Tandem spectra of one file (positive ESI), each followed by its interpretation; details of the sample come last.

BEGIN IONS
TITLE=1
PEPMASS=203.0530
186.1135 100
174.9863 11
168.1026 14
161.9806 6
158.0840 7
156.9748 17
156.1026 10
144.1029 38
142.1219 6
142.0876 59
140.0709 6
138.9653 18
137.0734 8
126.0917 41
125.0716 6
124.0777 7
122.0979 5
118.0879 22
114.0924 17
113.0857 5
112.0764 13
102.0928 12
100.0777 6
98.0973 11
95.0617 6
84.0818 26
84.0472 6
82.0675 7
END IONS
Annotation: Unassigned. Observed at 15 s.

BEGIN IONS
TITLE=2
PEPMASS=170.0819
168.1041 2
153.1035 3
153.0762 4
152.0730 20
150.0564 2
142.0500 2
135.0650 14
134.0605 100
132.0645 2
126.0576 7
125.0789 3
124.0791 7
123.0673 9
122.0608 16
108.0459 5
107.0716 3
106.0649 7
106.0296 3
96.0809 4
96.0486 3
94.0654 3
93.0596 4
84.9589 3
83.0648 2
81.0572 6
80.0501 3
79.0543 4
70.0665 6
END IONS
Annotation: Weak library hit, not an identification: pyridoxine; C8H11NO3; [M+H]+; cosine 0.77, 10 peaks. Formula candidates: C8H12NO3+ 0.88. Top candidate: [M+H]+ of C8H11NO3. If C8H12NO3+: fragments: 134.0605 C8H8NO+, 122.0608 C7H8NO+, 108.0459 C6H6NO+, 106.0649 C7H8N+, 70.0665 C4H8N+. Losses from the precursor: H2O to 152.0730, 2 H2O to 134.0605. Observed at 21 s.

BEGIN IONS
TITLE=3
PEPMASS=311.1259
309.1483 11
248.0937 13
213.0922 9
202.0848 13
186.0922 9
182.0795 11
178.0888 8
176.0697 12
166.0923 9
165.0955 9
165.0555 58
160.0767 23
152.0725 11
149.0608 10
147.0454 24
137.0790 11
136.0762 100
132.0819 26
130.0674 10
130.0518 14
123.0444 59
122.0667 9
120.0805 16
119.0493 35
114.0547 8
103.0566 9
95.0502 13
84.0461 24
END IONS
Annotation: Likely Glutamyltyrosine, NC(CCC(=O)NC(Cc1ccc(O)cc1)C(=O)O)C(=O)O (C14H18N2O6, [M+H]+). Likely class: Carboxylic acids and derivatives. Observed at 35 s.
Possible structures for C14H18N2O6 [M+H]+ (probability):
- Glutamyltyrosine, NC(CCC(=O)NC(Cc1ccc(O)cc1)C(=O)O)C(=O)O: 70%
- tyrosylglutamic acid, NC(Cc1ccc(O)cc1)C(=O)NC(CCC(=O)O)C(=O)O: 3%
- something else: 27%
Peak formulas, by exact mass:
- 95.0502 = C6H7O+ from *c1ccc(O)cc1
- 114.0547 = C5H8NO2+ loss of C9H11NO4
- 119.0493 = C8H7O+ loss of C6H12N2O5
- 120.0805 = C8H10N+ phenylalanine immonium
- 123.0444 = C7H7O2+ loss of C7H12N2O4
- 132.0819 = C9H10N+ loss of C5H9NO6
- 136.0762 = C8H10NO+ tyrosine immonium
- 147.0454 = C9H7O2+ loss of C5H12N2O4
- 149.0608 = C9H9O2+ loss of C5H10N2O4
- 152.0725 = C8H10NO2+ loss of C6H9NO4
- 160.0767 = C10H10NO+ loss of C4H9NO5
- 165.0555 = C9H9O3+ from *C(Cc1ccc(O)cc1)C(=O)O
- 186.0922 = C12H12NO+ loss of C2H7NO5
- 248.0937 = C13H14NO4+ loss of CH5NO2

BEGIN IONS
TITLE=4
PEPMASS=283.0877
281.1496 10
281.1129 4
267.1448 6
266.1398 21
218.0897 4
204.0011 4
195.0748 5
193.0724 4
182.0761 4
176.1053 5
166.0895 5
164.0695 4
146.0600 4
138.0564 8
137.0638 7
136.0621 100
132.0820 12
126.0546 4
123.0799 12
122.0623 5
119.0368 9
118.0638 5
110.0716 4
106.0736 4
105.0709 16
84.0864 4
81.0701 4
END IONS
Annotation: By mass alone: 138.0564 C7H8NO2+, 132.0820 C9H10N+, 105.0709 C8H9+. Observed at 50 s.

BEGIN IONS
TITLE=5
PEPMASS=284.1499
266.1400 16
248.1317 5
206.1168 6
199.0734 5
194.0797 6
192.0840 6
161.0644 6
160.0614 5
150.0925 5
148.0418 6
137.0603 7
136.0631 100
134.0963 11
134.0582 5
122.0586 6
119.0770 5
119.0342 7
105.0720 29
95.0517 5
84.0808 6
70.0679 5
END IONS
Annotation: Ion formula probably C14H22NO5+. This spectrum alone may not be enough to confirm it. Much of the strong signal is not assigned to this ion. Observed at 52 s.

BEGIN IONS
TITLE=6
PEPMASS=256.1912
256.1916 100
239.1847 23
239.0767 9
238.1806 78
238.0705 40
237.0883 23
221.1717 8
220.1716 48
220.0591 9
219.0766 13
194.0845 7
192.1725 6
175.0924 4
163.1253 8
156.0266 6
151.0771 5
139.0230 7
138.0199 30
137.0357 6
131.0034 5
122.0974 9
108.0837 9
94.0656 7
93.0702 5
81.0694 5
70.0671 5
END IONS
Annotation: Ion C14H26NO3+, likely [M+H]+ of C14H25NO3; structure open. Observed at 158 s.

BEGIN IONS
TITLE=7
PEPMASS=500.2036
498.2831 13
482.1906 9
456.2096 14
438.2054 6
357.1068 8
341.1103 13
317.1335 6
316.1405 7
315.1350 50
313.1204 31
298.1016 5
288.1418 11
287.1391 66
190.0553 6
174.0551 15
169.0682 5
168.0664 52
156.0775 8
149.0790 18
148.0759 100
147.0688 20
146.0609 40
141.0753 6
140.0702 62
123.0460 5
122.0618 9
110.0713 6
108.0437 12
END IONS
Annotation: By mass alone: 156.0775 C6H10N3O2+, 110.0713 C5H8N3+. Observed at 178 s.

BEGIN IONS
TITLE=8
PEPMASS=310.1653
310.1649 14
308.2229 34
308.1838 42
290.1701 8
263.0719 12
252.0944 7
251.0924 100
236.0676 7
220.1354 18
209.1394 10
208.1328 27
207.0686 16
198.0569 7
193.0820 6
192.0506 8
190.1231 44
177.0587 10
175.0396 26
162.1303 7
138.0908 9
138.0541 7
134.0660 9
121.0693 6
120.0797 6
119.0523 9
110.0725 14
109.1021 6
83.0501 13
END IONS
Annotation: Ion formula probably C16H24NO5+. Likely class: Cinnamic acids and derivatives. Observed at 180 s.
Peak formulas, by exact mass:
- 83.0501 = C5H7O+
- 109.1021 = C8H13+
- 190.1231 = C12H16NO+ loss of C4H8O4
- 220.1354 = C13H18NO2+ loss of C3H6O3
- 251.0924 = C13H15O5+ loss of C3H9N
- 310.1649 = C16H24NO5+ (precursor)

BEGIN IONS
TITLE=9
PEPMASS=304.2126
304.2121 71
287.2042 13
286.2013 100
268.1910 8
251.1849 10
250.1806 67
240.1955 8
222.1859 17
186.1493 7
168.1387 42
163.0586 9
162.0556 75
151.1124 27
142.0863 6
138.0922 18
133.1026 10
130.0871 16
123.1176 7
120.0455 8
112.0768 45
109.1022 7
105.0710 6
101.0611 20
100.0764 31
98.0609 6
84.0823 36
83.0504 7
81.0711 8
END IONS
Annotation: Ion C15H30NO5+, likely [M+H]+ of C15H29NO5; structure open. Likely class: Fatty Acyls. Observed at 184 s.
Possible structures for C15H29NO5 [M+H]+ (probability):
- O=C(O)CCCCCCCC(O)CNCCCCC(=O)O (in silico): 11%
- something else: 89%
Peak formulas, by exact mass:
- 81.0711 = C6H9+
- 83.0504 = C5H7O+
- 84.0823 = C5H10N+
- 98.0609 = C5H8NO+
- 100.0764 = C5H10NO+
- 101.0611 = C5H9O2+
- 105.0710 = C8H9+ loss of C7H21NO5
- 109.1022 = C8H13+ loss of C7H17NO5
- 112.0768 = C6H10NO+ loss of C9H20O4
- 120.0455 = C7H6NO+ loss of C8H24O4
- 123.1176 = C9H15+ loss of C6H15NO5
- 130.0871 = C6H12NO2+ loss of C9H18O3
- 133.1026 = C10H13+ loss of C5H17NO5
- 138.0922 = C8H12NO+ loss of C7H18O4
- 142.0863 = C7H12NO2+ loss of C8H18O3
- 151.1124 = C10H15O+ loss of C5H15NO4
- 168.1387 = C10H18NO+ loss of C5H12O4
- 186.1493 = C10H20NO2+ loss of C5H10O3
- 222.1859 = C14H24NO+ loss of CH6O4
- 250.1806 = C15H24NO2+ loss of 3 H2O
- 304.2121 = C15H30NO5+ (precursor)

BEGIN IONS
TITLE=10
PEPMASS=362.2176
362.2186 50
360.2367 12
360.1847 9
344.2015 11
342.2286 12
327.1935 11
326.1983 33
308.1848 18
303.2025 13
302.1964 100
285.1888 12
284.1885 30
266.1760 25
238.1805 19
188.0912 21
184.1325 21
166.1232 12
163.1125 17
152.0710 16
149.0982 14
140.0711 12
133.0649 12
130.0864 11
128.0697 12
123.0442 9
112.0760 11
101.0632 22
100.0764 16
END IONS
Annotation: Ion C17H32NO7+, likely [M+H]+ of C17H31NO7; structure open. Observed at 185 s.

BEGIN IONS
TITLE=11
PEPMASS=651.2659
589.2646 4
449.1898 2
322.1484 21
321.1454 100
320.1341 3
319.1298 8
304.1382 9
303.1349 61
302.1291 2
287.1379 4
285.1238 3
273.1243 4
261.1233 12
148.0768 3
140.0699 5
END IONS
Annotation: Ion formula probably C33H39N4O10+. Observed at 207 s.
Peak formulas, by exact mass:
- 273.1243 = C15H17N2O3+
- 303.1349 = C16H19N2O4+
- 319.1298 = C16H19N2O5+
- 321.1454 = C16H21N2O5+

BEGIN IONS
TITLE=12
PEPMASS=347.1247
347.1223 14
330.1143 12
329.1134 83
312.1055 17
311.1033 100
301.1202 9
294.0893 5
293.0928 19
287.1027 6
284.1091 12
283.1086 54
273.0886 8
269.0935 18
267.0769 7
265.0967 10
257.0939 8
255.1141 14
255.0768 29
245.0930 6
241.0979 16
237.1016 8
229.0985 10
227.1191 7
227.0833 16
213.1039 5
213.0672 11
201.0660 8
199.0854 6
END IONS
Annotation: Ion C17H19N2O6+, likely [M+H]+ of C17H18N2O6; structure open. Observed at 209 s.
Possible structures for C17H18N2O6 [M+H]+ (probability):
- O=Cc1cc(CCC(=O)O)c(Cc2[nH]c(C=O)cc2CCC(=O)O)[nH]1: 20%
- something else: 80%
Peak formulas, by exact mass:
- 213.0672 = C12H9N2O2+ loss of C5H10O4
- 213.1039 = C13H13N2O+ loss of C4H6O5
- 227.0833 = C13H11N2O2+ loss of C4H8O4
- 227.1191 = C14H15N2O+ loss of C3H4O5
- 229.0985 = C13H13N2O2+ loss of C4H6O4
- 241.0979 = C14H13N2O2+ loss of C3H6O4
- 245.0930 = C13H13N2O3+ loss of C4H6O3
- 255.1141 = C15H15N2O2+ loss of C2H4O4
- 257.0939 = C14H13N2O3+ loss of C3H6O3
- 267.0769 = C15H11N2O3+ loss of C2H8O3
- 269.0935 = C15H13N2O3+ loss of C2H6O3
- 273.0886 = C14H13N2O4+ loss of C3H6O2
- 283.1086 = C16H15N2O3+ loss of CH2O2 + H2O
- 293.0928 = C17H13N2O3+ loss of 3 H2O
- 301.1202 = C16H17N2O4+ loss of CH2O2
- 311.1033 = C17H15N2O4+ loss of 2 H2O
- 347.1223 = C17H19N2O6+ (precursor)

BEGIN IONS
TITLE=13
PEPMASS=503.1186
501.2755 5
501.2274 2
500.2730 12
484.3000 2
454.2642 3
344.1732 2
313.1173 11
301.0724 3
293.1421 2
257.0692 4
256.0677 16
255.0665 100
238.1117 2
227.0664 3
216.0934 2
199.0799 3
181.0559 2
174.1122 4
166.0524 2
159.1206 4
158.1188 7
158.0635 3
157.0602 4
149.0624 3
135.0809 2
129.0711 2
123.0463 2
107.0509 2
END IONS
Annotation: Ion C24H23O12+, likely [M+H]+ of C24H22O12; structure open. Observed at 213 s.
Possible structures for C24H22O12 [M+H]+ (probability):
- Malonyldaidzin, O=C(O)CC(=O)OCC1OC(Oc2ccc3c(=O)c(-c4ccc(O)cc4)coc3c2)C(O)C(O)C1O: 15%
- O=C(O)CC(=O)OC1C(Oc2ccc3c(=O)c(-c4ccc(O)cc4)coc3c2)OC(CO)C(O)C1O: 12%
- O=C(O)CC(=O)OCC1OC(Oc2cc(O)c3c(=O)c(-c4ccccc4)coc3c2)C(O)C(O)C1O: 6%
- O=C(CC(=O)OC1OC(CO)C(O)C(O)C1O)Oc1ccc2c(=O)c(-c3ccc(O)cc3)coc2c1: 4%
- something else: 63%
Peak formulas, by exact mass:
- 255.0665 = C15H11O4+

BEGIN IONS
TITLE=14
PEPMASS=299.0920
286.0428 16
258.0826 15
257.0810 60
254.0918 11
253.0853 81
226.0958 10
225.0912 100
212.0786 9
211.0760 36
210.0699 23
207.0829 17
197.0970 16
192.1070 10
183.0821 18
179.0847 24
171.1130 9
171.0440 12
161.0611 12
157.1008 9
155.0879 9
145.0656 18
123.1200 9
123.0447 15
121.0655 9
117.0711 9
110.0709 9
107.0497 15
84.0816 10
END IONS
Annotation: The ion is C17H15O5+. Another ion of the same compound would help confirm this. Observed at 214 s.

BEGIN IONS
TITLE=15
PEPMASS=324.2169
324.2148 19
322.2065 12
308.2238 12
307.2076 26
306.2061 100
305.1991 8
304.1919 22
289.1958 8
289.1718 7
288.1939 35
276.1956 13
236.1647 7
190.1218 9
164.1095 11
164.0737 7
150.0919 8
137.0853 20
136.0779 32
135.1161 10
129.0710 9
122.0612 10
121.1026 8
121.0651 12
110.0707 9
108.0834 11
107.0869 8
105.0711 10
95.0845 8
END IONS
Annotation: Ion formula probably C18H30NO4+. Observed at 222 s.

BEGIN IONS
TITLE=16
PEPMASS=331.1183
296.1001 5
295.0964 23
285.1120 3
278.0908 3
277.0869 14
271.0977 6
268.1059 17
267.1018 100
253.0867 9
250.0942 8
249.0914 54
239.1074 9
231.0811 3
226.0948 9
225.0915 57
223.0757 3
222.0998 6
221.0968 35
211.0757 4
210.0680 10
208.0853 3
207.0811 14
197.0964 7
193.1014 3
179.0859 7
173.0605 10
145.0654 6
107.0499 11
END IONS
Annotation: Ion C18H19O6+, likely [M+H]+ of C18H18O6; structure open. Observed at 224 s.
Peak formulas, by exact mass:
- 107.0499 = C7H7O+
- 145.0654 = C10H9O+ loss of C8H10O5
- 173.0605 = C11H9O2+ loss of C7H10O4
- 179.0859 = C14H11+ loss of C4H8O6
- 197.0964 = C14H13O+ loss of C4H6O5
- 207.0811 = C15H11O+ loss of C3H8O5
- 211.0757 = C14H11O2+ loss of C4H8O4
- 221.0968 = C16H13O+ loss of C2H6O5
- 225.0915 = C15H13O2+ loss of C3H6O4
- 239.1074 = C16H15O2+ loss of C2H4O4
- 249.0914 = C17H13O2+ loss of CH6O4
- 253.0867 = C16H13O3+ loss of C2H6O3
- 271.0977 = C16H15O4+ loss of C2H4O2
- 277.0869 = C18H13O3+ loss of 3 H2O

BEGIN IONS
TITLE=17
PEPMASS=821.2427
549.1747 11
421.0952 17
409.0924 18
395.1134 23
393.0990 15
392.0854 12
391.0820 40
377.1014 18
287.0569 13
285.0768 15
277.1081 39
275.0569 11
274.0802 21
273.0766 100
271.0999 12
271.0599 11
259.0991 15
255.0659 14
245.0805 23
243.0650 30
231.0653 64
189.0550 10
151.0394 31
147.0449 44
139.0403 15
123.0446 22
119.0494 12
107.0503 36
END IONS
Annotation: By mass alone: 139.0403 C7H7O3+, 107.0503 C7H7O+. Observed at 227 s.

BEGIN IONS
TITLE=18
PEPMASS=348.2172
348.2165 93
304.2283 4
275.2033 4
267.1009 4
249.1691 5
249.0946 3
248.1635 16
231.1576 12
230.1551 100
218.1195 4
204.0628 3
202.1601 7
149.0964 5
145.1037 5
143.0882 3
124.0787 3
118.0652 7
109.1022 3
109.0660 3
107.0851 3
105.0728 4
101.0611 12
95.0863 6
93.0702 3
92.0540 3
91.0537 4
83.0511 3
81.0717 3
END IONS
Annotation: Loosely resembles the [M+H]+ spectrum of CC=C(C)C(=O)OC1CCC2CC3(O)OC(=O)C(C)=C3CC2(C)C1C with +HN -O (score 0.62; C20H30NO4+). Formula candidates: C20H30NO4+ 0.67. If C20H30NO4+: peaks explained: 304.2283 C19H30NO2+, 275.2033 C18H27O2+, 230.1551 C15H20NO+, 218.1195 C13H16NO2+, 202.1601 C14H20N+, 149.0964 C10H13O+, 101.0611 C5H9O2+, 95.0863 C7H11+. Observed at 230 s.

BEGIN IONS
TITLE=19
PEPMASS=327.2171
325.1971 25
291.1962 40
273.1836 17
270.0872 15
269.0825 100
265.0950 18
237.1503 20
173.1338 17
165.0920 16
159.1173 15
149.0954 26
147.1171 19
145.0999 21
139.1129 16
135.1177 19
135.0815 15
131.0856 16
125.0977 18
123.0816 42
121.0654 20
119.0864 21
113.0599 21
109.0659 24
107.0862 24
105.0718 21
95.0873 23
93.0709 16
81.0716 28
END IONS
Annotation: Ion formula probably C18H31O5+. Another ion of the same compound would help confirm this. Observed at 246 s.
Peak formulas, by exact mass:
- 93.0709 = C7H9+
- 107.0862 = C8H11+
- 109.0659 = C7H9O+
- 113.0599 = C6H9O2+
- 119.0864 = C9H11+
- 121.0654 = C8H9O+
- 123.0816 = C8H11O+
- 125.0977 = C8H13O+
- 131.0856 = C10H11+ loss of C8H20O5
- 135.0815 = C9H11O+ loss of C9H20O4
- 135.1177 = C10H15+ loss of C8H16O5
- 139.1129 = C9H15O+ loss of C9H16O4
- 147.1171 = C11H15+ loss of C7H16O5
- 159.1173 = C12H15+ loss of C6H16O5
- 165.0920 = C10H13O2+ loss of C8H18O3
- 173.1338 = C13H17+ loss of C5H14O5
- 237.1503 = C14H21O3+ loss of C4H10O2
- 291.1962 = C18H27O3+ loss of 2 H2O

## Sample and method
Organism or sample type: Diceros bicornis
Mass spectrometer: maXis
Preparation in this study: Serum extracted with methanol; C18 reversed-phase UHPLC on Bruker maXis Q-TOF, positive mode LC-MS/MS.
Material: serum
Extract: methanol
Dataset: SD Zoo - Rhino serum - 2020
